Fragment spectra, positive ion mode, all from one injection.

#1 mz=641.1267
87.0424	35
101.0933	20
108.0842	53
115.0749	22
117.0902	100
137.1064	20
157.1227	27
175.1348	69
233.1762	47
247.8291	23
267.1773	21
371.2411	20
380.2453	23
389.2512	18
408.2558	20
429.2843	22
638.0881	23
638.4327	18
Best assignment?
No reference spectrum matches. Formula: undetermined. Fragments with one fitting formula: 157.1227 C9H17O2+, 137.1064 C8H13N2+. Retention time: 557 s.

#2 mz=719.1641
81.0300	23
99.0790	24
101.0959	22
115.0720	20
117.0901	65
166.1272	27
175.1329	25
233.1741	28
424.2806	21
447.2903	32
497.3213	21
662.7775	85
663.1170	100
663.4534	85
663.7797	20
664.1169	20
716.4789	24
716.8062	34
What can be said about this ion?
Ion formula probably C36H31O16+. A better scan would help confirm this. Some main peaks are unassigned, so the spectrum may be mixed. Retention time: 558 s.

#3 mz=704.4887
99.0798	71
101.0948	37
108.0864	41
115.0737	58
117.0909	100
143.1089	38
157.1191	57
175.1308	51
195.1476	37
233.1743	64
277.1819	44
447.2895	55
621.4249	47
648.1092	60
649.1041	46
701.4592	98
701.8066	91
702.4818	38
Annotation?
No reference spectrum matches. Formula: undetermined. Fragments with one fitting formula: 117.0909 C6H13O2+. Retention time: 558 s.
